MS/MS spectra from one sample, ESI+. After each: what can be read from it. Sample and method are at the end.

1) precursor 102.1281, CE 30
strong (>30%): 102.1283 [C6H16N+ (precursor)]
medium (5-30%): 58.0660 [C3H8N+ loss of C3H8] 74.0972 [C4H12N+ loss of C2H4]
weak (<5%): 59.0739 60.0453 72.0815 [C4H10N+ loss of C2H6] 74.0608
Likely Triethylamine, CCN(CC)CC (C6H15N, [M+H]+). Likely class: Organonitrogen compounds. Observed at 15.4 min.
Structure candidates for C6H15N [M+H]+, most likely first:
Triethylamine, CCN(CC)CC (0.76)
none of these (0.24)

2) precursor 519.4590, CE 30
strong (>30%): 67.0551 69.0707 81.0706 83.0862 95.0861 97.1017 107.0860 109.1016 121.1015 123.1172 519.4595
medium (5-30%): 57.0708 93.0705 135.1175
By mass alone: 135.1175 C10H15+, 123.1172 C9H15+, 121.1015 C9H13+, 109.1016 C8H13+, 107.0860 C8H11+, 97.1017 C7H13+, 95.0861 C7H11+, 93.0705 C7H9+, 83.0862 C6H11+, 81.0706 C6H9+, 69.0707 C5H9+, 67.0551 C5H7+, 57.0708 C4H9+. Candidate ion formulas, none certain: C34H63OS+ (score 0.40, explains 96%). Observed at 15.5 min.

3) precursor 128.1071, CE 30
strong (>30%): 83.0863 [C6H11+ loss of CH3NO] 128.1073 [C7H14NO+ (precursor)]
medium (5-30%): 55.0552 [C4H7+ loss of C3H7NO] 86.0973 [C5H12N+ loss of C2H2O]
Likely N-Cyclohexylformamide, O=CNC1CCCCC1 (C7H13NO, [M+H]+). Observed at 15.4 min.
Structure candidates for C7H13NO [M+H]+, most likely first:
N-Cyclohexylformamide, O=CNC1CCCCC1 (0.75)
none of these (0.25)

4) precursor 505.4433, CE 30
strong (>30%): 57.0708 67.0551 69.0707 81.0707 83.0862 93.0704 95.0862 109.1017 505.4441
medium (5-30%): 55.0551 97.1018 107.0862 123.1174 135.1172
Candidate ion formulas, none certain: C33H61OS+ (score 0.52, explains 100%). Assuming C33H61OS+: main product ions: 135.1172 C10H15+, 123.1174 C9H15+, 109.1017 C8H13+, 107.0862 C8H11+, 97.1018 C7H13+, 95.0862 C7H11+, 93.0704 C7H9+, 83.0862 C6H11+, 81.0707 C6H9+, 69.0707 C5H9+, 67.0551 C5H7+, 57.0708 C4H9+, 55.0551 C4H7+. Observed at 15.5 min.

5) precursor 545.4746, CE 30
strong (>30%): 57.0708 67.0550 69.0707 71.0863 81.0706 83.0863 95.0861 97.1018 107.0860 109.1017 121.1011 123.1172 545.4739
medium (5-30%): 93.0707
By mass alone: 123.1172 C9H15+, 121.1011 C9H13+, 109.1017 C8H13+, 107.0860 C8H11+, 97.1018 C7H13+, 95.0861 C7H11+, 93.0707 C7H9+, 83.0863 C6H11+, 81.0706 C6H9+, 71.0863 C5H11+, 69.0707 C5H9+, 67.0550 C5H7+, 57.0708 C4H9+. Candidate ion formulas, none certain: C36H65OS+ (score 0.29, explains 100%). Observed at 15.4 min.

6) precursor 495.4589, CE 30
strong (>30%): 55.0551 [C4H7+] 57.0708 [C4H9+] 67.0551 [C5H7+] 69.0707 [C5H9+] 81.0706 [C6H9+] 83.0862 [C6H11+] 95.0862 [C7H11+] 97.1016 [C7H13+] 109.1017 [C8H13+] 495.4603 [C32H63OS+ (precursor)]
medium (5-30%): 62.9908 [CH3OS+] 71.0864 [C5H11+] 85.1020 [C6H13+] 123.1174 [C9H15+]
Best ion formula, uncertain: C32H63OS+. Observed at 15.4 min.

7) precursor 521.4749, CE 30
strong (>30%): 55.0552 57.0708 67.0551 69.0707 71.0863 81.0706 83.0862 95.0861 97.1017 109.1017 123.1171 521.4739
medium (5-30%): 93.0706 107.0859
By mass alone: 123.1171 C9H15+, 109.1017 C8H13+, 107.0859 C8H11+, 97.1017 C7H13+, 95.0861 C7H11+, 93.0706 C7H9+, 83.0862 C6H11+, 81.0706 C6H9+, 71.0863 C5H11+, 69.0707 C5H9+, 67.0551 C5H7+, 57.0708 C4H9+. Candidate ion formulas, none certain: C34H65OS+ (score 0.42, explains 92%). Observed at 15.4 min.

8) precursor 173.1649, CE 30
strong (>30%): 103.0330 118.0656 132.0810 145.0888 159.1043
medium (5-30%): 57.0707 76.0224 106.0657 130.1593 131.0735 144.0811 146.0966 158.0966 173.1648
By mass alone: 130.1593 C8H20N+, 57.0707 C4H9+. The spectrum may be mixed. Observed at 15.4 min.

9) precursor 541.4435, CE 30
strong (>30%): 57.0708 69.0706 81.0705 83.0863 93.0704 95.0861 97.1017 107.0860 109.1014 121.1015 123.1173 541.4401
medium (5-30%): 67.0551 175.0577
By mass alone: 123.1173 C9H15+, 121.1015 C9H13+, 109.1014 C8H13+, 107.0860 C8H11+, 97.1017 C7H13+, 95.0861 C7H11+, 93.0704 C7H9+, 83.0863 C6H11+, 81.0705 C6H9+, 69.0706 C5H9+, 67.0551 C5H7+, 57.0708 C4H9+. Observed at 15.3 min.

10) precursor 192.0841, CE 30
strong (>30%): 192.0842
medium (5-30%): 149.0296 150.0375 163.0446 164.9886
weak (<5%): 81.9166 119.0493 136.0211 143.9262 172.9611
Best ion formula, uncertain: C11H14NS+. The call may need more than this one scan. Observed at 15.4 min.

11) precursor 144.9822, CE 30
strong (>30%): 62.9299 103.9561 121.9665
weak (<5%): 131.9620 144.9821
Likely inorganic or metal-containing ion. Observed at 15.4 min.

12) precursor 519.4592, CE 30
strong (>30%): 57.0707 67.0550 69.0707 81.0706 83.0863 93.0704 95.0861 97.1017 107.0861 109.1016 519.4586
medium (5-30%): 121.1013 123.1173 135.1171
By mass alone: 135.1171 C10H15+, 123.1173 C9H15+, 121.1013 C9H13+, 109.1016 C8H13+, 107.0861 C8H11+, 97.1017 C7H13+, 95.0861 C7H11+, 93.0704 C7H9+, 83.0863 C6H11+, 81.0706 C6H9+, 69.0707 C5H9+, 67.0550 C5H7+, 57.0707 C4H9+. Candidate ion formulas, none certain: C34H63OS+ (score 0.42, explains 100%). Observed at 15.4 min.

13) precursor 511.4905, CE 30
strong (>30%): 55.0551 [C4H7+] 57.0708 [C4H9+] 69.0707 [C5H9+] 71.0863 [C5H11+] 83.0862 [C6H11+] 85.1018 [C6H13+] 95.0860 [C7H11+] 97.1020 [C7H13+] 511.4926 [C33H67OS+ (precursor)]
medium (5-30%): 81.0707 [C6H9+] 101.0605 109.1018 [C8H13+] 111.0445 111.1172 [C8H15+]
Best ion formula, uncertain: C33H67OS+. Observed at 15.4 min.

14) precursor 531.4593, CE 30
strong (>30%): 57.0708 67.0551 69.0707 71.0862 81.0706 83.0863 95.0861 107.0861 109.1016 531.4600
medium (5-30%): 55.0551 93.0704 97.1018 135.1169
By mass alone: 135.1169 C10H15+, 109.1016 C8H13+, 107.0861 C8H11+, 97.1018 C7H13+, 95.0861 C7H11+, 93.0704 C7H9+, 83.0863 C6H11+, 81.0706 C6H9+, 71.0862 C5H11+, 69.0707 C5H9+, 67.0551 C5H7+, 57.0708 C4H9+, 55.0551 C4H7+. Observed at 15.4 min.

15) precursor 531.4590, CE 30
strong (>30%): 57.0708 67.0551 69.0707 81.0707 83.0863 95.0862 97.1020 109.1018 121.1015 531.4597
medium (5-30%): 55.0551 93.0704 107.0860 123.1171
By mass alone: 123.1171 C9H15+, 121.1015 C9H13+, 109.1018 C8H13+, 107.0860 C8H11+, 97.1020 C7H13+, 95.0862 C7H11+, 93.0704 C7H9+, 83.0863 C6H11+, 81.0707 C6H9+, 69.0707 C5H9+, 67.0551 C5H7+, 57.0708 C4H9+, 55.0551 C4H7+. Observed at 15.5 min.

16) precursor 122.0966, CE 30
strong (>30%): 122.0967 [C8H12N+ (precursor)]
medium (5-30%): 107.0735 [C7H9N+•]
weak (<5%): 56.0026 79.0552 [C6H7+ loss of C2H5N] 86.9988 105.0707 [C8H9+ loss of NH3]
Likely formula C8H11N ([M+H]+, ion C8H12N+). Observed at 15.4 min.
Structure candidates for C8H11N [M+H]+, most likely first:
2,5-Xylidine, Cc1ccc(C)c(N)c1 (0.33)
3,4-Dimethylaniline, Cc1ccc(N)cc1C (0.13)
2,4-Dimethylaniline, Cc1ccc(N)c(C)c1 (0.11)
none of these (0.43)

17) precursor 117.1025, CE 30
strong (>30%): 72.0452 [C3H6NO+ loss of C2H7N] 74.0972 [C4H12N+ loss of HNCO] 100.0762 [C5H10NO+ loss of NH3]
medium (5-30%): 117.1026 [C5H13N2O+ (precursor)]
weak (<5%): 56.0639 69.9371 109.0078
Likely 1,1-diethylurea, CCN(CC)C(N)=O (C5H12N2O, [M+H]+). Likely class: Organic carbonic acids and derivatives. Observed at 15.4 min.
Structure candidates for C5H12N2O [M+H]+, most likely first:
1,1-diethylurea, CCN(CC)C(N)=O (0.75)
none of these (0.25)

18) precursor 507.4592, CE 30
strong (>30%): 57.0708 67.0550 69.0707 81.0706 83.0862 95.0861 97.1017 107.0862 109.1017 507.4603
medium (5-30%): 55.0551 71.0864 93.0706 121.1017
By mass alone: 121.1017 C9H13+, 109.1017 C8H13+, 107.0862 C8H11+, 97.1017 C7H13+, 95.0861 C7H11+, 93.0706 C7H9+, 83.0862 C6H11+, 81.0706 C6H9+, 71.0864 C5H11+, 69.0707 C5H9+, 67.0550 C5H7+, 57.0708 C4H9+, 55.0551 C4H7+. Candidate ion formulas, none certain: C33H63OS+ (score 0.42, explains 100%). Observed at 15.4 min.

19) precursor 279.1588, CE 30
strong (>30%): 149.0236 [C8H5O3+]
medium (5-30%): 57.0708 [C4H9+]
weak (<5%): 121.0291 150.0266
[M+H]+ of C16H22O4; a weak lead is Dibutyl phthalate, CCCCOC(=O)c1ccccc1C(=O)OCCCC or something close to it. Likely class: Benzene and substituted derivatives. Observed at 15.4 min.
Structure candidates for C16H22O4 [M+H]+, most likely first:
Dibutyl phthalate, CCCCOC(=O)c1ccccc1C(=O)OCCCC (0.68)
Diisobutyl phthalate, CC(C)COC(=O)c1ccccc1C(=O)OCC(C)C (0.09)
none of these (0.23)

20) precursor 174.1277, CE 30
strong (>30%): 132.0809 [C9H10N+ loss of C3H6] 174.1279 [C12H16N+ (precursor)]
medium (5-30%): 118.0654 [C8H8N+ loss of C4H8] 144.0809 [C10H10N+ loss of C2H6] 145.0888 [C10H11N+•] 158.0969 [C11H12N+ loss of CH4] 159.1042 [C11H13N+•]
weak (<5%): 57.0708 [C4H9+] 106.0656 [C7H8N+ loss of C5H8] 117.0578 130.0653 131.0729 146.0960 164.9911
Likely 2,2,4-Trimethyl-1,2-dihydroquinoline, CC1=CC(C)(C)Nc2ccccc21 (C12H15N, [M+H]+). Likely class: Quinolines and derivatives. Observed at 15.4 min.
Structure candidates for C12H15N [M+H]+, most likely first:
2,2,4-Trimethyl-1,2-dihydroquinoline, CC1=CC(C)(C)Nc2ccccc21 (0.88)
none of these (0.12)

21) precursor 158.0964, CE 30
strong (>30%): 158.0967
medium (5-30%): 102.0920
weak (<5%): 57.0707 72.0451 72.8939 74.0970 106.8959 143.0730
Best ion formula, uncertain: C11H12N+. A better scan would help confirm this. Observed at 15.4 min.

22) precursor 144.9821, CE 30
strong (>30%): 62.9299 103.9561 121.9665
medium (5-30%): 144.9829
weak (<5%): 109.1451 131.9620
Likely inorganic or metal-containing ion. Observed at 15.5 min.

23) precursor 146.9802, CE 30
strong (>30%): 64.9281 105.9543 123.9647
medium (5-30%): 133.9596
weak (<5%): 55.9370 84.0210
Likely inorganic or metal-containing ion. Observed at 15.4 min.

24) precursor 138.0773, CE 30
strong (>30%): 70.0407 94.0407 [C4H4N3+ loss of CH4N2] 121.0512 [C5H5N4+ loss of NH3]
medium (5-30%): 67.0299 [C3H3N2+ loss of C2H5N3] 69.0456 [C3H5N2+ loss of C2H3N3] 111.0071 138.0777 [C5H8N5+ (precursor)]
weak (<5%): 90.9652
Likely formula C5H7N5 ([M+H]+, ion C5H8N5+). The spectrum may be mixed. Observed at 15.4 min.

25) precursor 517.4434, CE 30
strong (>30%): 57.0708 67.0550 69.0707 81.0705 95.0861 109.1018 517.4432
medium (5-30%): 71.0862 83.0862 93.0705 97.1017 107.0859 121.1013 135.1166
By mass alone: 121.1013 C9H13+, 109.1018 C8H13+, 107.0859 C8H11+, 97.1017 C7H13+, 95.0861 C7H11+, 93.0705 C7H9+, 83.0862 C6H11+, 81.0705 C6H9+, 71.0862 C5H11+, 69.0707 C5H9+, 67.0550 C5H7+, 57.0708 C4H9+. Observed at 15.4 min.

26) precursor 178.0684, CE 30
strong (>30%): 178.0686 [C10H12NS+ (precursor)]
medium (5-30%): 136.0215 [C7H6NS+ loss of C3H6] 163.0453 [C9H9NS+•]
weak (<5%): 83.0864
Likely formula C10H11NS ([M+H]+, ion C10H12NS+). Observed at 15.4 min.
Structure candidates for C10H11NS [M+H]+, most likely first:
7-propan-2-ylthieno[2,3-c]pyridine, CC(C)c1nccc2ccsc12 (0.12)
none of these (0.88)

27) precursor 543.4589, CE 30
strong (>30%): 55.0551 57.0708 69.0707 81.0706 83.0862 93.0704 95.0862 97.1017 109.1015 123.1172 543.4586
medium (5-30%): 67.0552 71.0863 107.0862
By mass alone: 123.1172 C9H15+, 109.1015 C8H13+, 107.0862 C8H11+, 97.1017 C7H13+, 95.0862 C7H11+, 93.0704 C7H9+, 83.0862 C6H11+, 81.0706 C6H9+, 71.0863 C5H11+, 69.0707 C5H9+, 67.0552 C5H7+, 57.0708 C4H9+, 55.0551 C4H7+. Observed at 15.4 min.

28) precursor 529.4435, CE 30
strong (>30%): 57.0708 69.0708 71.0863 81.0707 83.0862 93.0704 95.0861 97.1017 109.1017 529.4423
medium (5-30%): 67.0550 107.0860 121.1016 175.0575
By mass alone: 121.1016 C9H13+, 109.1017 C8H13+, 107.0860 C8H11+, 97.1017 C7H13+, 95.0861 C7H11+, 93.0704 C7H9+, 83.0862 C6H11+, 81.0707 C6H9+, 71.0863 C5H11+, 69.0708 C5H9+, 67.0550 C5H7+. Observed at 15.5 min.

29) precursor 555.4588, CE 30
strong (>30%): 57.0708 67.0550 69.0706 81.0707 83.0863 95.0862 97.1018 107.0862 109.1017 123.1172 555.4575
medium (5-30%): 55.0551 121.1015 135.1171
By mass alone: 135.1171 C10H15+, 123.1172 C9H15+, 121.1015 C9H13+, 109.1017 C8H13+, 107.0862 C8H11+, 97.1018 C7H13+, 95.0862 C7H11+, 83.0863 C6H11+, 81.0707 C6H9+, 69.0706 C5H9+, 67.0550 C5H7+, 57.0708 C4H9+, 55.0551 C4H7+. Observed at 15.3 min.

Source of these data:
Source: Homo sapiens
MS platform: Thermo Q Exactive Orbitrap
Time: 24 h
Material: cultured cells
Strain: T24 bladder cancer cell line
Method: positive mode, reversed phase
Treatment: normoxia (control)
Run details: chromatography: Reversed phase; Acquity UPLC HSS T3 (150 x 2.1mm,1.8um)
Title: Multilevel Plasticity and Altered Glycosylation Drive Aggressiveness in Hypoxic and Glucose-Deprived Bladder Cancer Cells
